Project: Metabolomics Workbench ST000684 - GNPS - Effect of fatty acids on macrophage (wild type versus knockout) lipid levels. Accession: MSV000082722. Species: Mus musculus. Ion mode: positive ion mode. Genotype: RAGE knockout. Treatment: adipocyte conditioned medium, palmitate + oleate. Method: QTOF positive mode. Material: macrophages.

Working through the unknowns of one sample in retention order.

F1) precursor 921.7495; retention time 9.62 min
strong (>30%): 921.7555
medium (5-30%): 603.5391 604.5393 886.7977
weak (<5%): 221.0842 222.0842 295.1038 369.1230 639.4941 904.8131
Ion formula C57H102NaO7+; adduct and structure open. This ion alone may not settle the call.

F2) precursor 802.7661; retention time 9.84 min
strong (>30%): 802.7634 [C52H100NO4+ (precursor)]
medium (5-30%): 413.2638 520.5081 [C34H66NO2+] 546.5255 [C36H68NO2+] 564.5352 [C36H70NO3+]
weak (<5%): 282.2746 300.2847 326.3045 503.4521 538.5225 538.5461 547.4723 [C35H63O4+] 548.4582 548.4814 548.5408 [C36H70NO2+] 551.5002 603.5569 617.5250 767.7858 784.6788 785.6280 785.7919 800.2012
Tentative composition C52H100NO4+.

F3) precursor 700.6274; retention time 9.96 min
strong (>30%): 413.3091 683.6021 [C42H83O4S+] 700.6246 [C42H86NO4S+ (precursor)]
medium (5-30%): 143.0154 [C6H7O2S+]
weak (<5%): 115.0229 161.0259 431.3191 580.5414 602.5182 [C35H72NO4S+]
Tentatively octadecyl 3-(3-octadecoxy-3-oxopropyl)sulfanylpropanoate, CCCCCCCCCCCCCCCCCCOC(=O)CCSCCC(=O)OCCCCCCCCCCCCCCCCCC or a related isomer (C42H82O4S, [M+NH4]+).
Chance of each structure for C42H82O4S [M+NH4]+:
- octadecyl 3-(3-octadecoxy-3-oxopropyl)sulfanylpropanoate, CCCCCCCCCCCCCCCCCCOC(=O)CCSCCC(=O)OCCCCCCCCCCCCCCCCCC, p=52%
- CC(C)CCCCCCCCCCCCCCCOC(=O)CCSCCC(=O)OCCCCCCCCCCCCCCCC(C)C, p=11%
- none of these, p=37%

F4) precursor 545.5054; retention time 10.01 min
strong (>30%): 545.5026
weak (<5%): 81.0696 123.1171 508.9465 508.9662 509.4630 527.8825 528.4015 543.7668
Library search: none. No confident formula. Low-mass fragments fit 123.1171 C9H15+, 81.0696 C6H9+.

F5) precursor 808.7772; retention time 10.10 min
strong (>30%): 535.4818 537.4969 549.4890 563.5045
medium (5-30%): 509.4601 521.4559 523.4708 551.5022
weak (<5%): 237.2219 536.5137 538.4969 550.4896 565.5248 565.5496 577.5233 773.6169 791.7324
Tentative composition C51H102NO5+. Much of the strong signal is not assigned to this ion.

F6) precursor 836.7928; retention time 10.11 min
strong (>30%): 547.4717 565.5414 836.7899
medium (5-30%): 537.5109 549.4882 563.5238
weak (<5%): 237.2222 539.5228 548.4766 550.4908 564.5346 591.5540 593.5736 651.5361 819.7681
Tentative composition C53H104NO5+. The selected precursor is its M+2 isotope peak.

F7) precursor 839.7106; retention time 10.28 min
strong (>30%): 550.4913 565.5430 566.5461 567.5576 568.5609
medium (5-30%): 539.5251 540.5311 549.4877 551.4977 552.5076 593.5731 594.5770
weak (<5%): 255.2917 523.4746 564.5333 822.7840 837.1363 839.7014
Ion formula C52H96NaO6+; adduct and structure open. This ion alone may not settle the call.

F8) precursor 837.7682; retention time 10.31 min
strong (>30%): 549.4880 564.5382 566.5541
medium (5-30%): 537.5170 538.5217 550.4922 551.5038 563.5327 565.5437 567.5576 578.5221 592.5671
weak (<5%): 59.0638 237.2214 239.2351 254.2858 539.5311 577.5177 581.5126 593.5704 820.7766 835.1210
Tentative composition C51H101N2O6+. This ion alone may not settle the call.
